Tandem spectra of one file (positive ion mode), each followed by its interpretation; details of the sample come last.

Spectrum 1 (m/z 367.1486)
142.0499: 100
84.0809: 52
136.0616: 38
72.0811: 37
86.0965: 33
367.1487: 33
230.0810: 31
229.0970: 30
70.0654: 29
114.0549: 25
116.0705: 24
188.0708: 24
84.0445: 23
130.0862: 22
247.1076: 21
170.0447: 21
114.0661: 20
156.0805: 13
Tentative composition C17H23N2O7+. Retention 77 s.
Assigned peaks: m/z 367.1487 C17H23N2O7+ (precursor) | m/z 247.1076 C13H15N2O3+ (C4H8O4 lost) | m/z 230.0810 C13H12NO3+ (C4H11NO4 lost) | m/z 229.0970 C13H13N2O2+ (C4H10O5 lost) | m/z 188.0708 C11H10NO2+ (C6H13NO5 lost) | m/z 170.0447 C7H8NO4+ (C10H15NO3 lost) | m/z 156.0805 C11H10N+ | m/z 142.0499 C6H8NO3+ | m/z 130.0862 C6H12NO2+ | m/z 116.0705 C5H10NO2+ | m/z 114.0549 C5H8NO2+ | m/z 86.0965 C5H12N+ | m/z 84.0809 C5H10N+ | m/z 84.0445 C4H6NO+ | m/z 72.0811 C4H10N+ | m/z 70.0654 C4H8N+

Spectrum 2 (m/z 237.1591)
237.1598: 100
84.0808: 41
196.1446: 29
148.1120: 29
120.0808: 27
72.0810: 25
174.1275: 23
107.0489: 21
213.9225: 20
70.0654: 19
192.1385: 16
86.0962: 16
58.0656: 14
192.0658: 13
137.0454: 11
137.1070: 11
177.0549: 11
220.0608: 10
Ion C13H21N2O2+, likely [M+H]+ of C13H20N2O2; structure open. A better scan would help confirm this. Retention 77 s.
Assigned peaks: m/z 237.1598 C13H21N2O2+ (precursor) | m/z 192.1385 C12H18NO+ (CH3NO lost) | m/z 174.1275 C12H16N+ (CH5NO2 lost) | m/z 148.1120 C10H14N+ (C3H7NO2 lost) | m/z 137.1070 C8H13N2+ (C5H8O2 lost) | m/z 120.0808 C8H10N+ (C5H11NO2 lost) | m/z 107.0489 C7H7O+ (C6H14N2O lost) | m/z 86.0962 C5H12N+ (C8H9NO2 lost) | m/z 84.0808 C5H10N+ (C8H11NO2 lost) | m/z 72.0810 C4H10N+ (C9H11NO2 lost) | m/z 70.0654 C4H8N+ (C9H13NO2 lost) | m/z 58.0656 C3H8N+ (C10H13NO2 lost)
Chance of each structure for C13H20N2O2 [M+H]+: 34% N-(4-aminobutyl)-3-(4-hydroxyphenyl)propanimidic acid, NCCCCNC(=O)CCc1ccc(O)cc1 | 66% none of these

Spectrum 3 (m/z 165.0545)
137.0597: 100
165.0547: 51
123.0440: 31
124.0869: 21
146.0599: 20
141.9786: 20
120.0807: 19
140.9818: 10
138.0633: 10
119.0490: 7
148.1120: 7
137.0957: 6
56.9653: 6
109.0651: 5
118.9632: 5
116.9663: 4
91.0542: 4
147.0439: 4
Neutral losses: CO to 137.0597, C2H2O to 123.0440. Candidate ion formulas, none certain: C9H9O3+ (score 0.83, explains 40%). If right, neutral C9H8O3, [M+H]+. Under C9H9O3+: fragment formulas: 147.0439 C9H7O2+, 137.0597 C8H9O2+, 123.0440 C7H7O2+, 119.0490 C8H7O+, 109.0651 C7H9O+, 91.0542 C7H7+. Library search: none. Retention 77 s.

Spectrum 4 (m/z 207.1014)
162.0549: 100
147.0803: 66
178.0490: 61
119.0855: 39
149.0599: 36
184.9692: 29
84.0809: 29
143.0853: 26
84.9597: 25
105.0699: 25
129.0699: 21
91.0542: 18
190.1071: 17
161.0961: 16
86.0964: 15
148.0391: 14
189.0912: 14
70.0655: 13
Neutral losses: H2O to 189.0912, CH2O2 to 161.0961, C2H4O2 to 147.0803, CH2O2 + H2O to 143.0853. Small ions: 143.0853 C11H11+, 129.0699 C10H9+, 119.0855 C9H11+, 105.0699 C8H9+, 91.0542 C7H7+, 86.0964 C5H12N+, 84.0809 C5H10N+, 70.0655 C4H8N+. No formula scored well. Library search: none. Retention 78 s.

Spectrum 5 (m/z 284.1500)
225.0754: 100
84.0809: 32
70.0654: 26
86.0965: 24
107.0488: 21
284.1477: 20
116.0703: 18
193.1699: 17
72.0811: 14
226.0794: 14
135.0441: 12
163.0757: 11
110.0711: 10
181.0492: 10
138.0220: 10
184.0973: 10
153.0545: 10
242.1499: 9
Ion C14H22NO5+, likely [M]+ of C14H22NO5; structure open. A better scan would help confirm this. Retention 78 s.
Assigned peaks: m/z 284.1477 C14H22NO5+ (precursor) | m/z 225.0754 C11H13O5+ (C3H9N lost) | m/z 184.0973 C9H14NO3+ (C5H8O2 lost) | m/z 181.0492 C9H9O4+ (C5H13NO lost) | m/z 163.0757 C10H11O2+ (C4H11NO3 lost) | m/z 153.0545 C8H9O3+ (C6H13NO2 lost) | m/z 135.0441 C8H7O2+ (C6H15NO3 lost) | m/z 116.0703 C5H10NO2+ (C9H12O3 lost) | m/z 107.0488 C7H7O+ (C7H15NO4 lost) | m/z 86.0965 C5H12N+ (C9H10O5 lost) | m/z 84.0809 C5H10N+ | m/z 72.0811 C4H10N+ | m/z 70.0654 C4H8N+
Chance of each structure for C14H22NO5 [M]+: 17% COc1cc(C(=O)OCC[N+](C)(C)C)cc(OC)c1O (in silico) | 83% none of these

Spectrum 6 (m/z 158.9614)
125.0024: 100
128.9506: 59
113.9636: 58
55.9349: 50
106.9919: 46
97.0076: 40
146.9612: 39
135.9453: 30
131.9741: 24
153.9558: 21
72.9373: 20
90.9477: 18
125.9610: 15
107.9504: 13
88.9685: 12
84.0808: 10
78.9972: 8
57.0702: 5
Likely inorganic or metal-containing ion. Retention 79 s.

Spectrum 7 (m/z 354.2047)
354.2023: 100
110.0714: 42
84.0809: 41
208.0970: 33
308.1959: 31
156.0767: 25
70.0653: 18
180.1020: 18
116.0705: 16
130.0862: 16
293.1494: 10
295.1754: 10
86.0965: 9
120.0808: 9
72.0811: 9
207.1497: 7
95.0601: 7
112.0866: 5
Ion C17H28N3O5+, likely [M+H]+ of C17H27N3O5; structure open. Retention 80 s.
Assigned peaks: m/z 354.2023 C17H28N3O5+ (precursor) | m/z 308.1959 C16H26N3O3+ (CH2O2 lost) | m/z 293.1494 C15H21N2O4+ (C2H7NO lost) | m/z 208.0970 C11H14NO3+ (C6H14N2O2 lost) | m/z 207.1497 C12H19N2O+ (C5H9NO4 lost) | m/z 180.1020 C10H14NO2+ (C7H14N2O3 lost) | m/z 156.0767 C6H10N3O2+ (C11H18O3 lost) | m/z 130.0862 C6H12NO2+ | m/z 120.0808 C8H10N+ | m/z 116.0705 C5H10NO2+ | m/z 112.0866 C5H10N3+ | m/z 110.0714 C5H8N3+ | m/z 95.0601 C5H7N2+ | m/z 86.0965 C5H12N+ | m/z 84.0809 C5H10N+ | m/z 72.0811 C4H10N+ | m/z 70.0653 C4H8N+

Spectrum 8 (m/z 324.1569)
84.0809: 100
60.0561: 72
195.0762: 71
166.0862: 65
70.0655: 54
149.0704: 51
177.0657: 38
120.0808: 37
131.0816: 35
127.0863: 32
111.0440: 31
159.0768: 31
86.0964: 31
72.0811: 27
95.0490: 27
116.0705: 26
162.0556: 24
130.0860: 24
Ion C15H22N3O5+, likely [M+H]+ of C15H21N3O5; structure open. A better scan would help confirm this. Retention 80 s.
Assigned peaks: m/z 195.0762 C9H11N2O3+ (C6H11NO2 lost) | m/z 177.0657 C9H9N2O2+ (C6H13NO3 lost) | m/z 166.0862 C9H12NO2+ (C6H10N2O3 lost) | m/z 162.0556 C9H8NO2+ (C6H14N2O3 lost) | m/z 159.0768 C6H11N2O3+ (C9H11NO2 lost) | m/z 149.0704 C8H9N2O+ (C7H13NO4 lost) | m/z 131.0816 C5H11N2O2+ (C10H11NO3 lost) | m/z 130.0860 C6H12NO2+ (C9H10N2O3 lost) | m/z 127.0863 C6H11N2O+ (C9H11NO4 lost) | m/z 120.0808 C8H10N+ | m/z 116.0705 C5H10NO2+ | m/z 111.0440 C6H7O2+ | m/z 95.0490 C6H7O+ | m/z 86.0964 C5H12N+ | m/z 84.0809 C5H10N+ | m/z 72.0811 C4H10N+ | m/z 70.0655 C4H8N+

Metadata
Species: Mus musculus
Instrument: Q Exactive
Preparation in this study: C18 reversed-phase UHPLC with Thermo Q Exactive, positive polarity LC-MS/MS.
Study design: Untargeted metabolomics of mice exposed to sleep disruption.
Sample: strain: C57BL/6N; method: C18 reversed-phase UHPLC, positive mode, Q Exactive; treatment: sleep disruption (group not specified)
Title: ONR MouseStudy
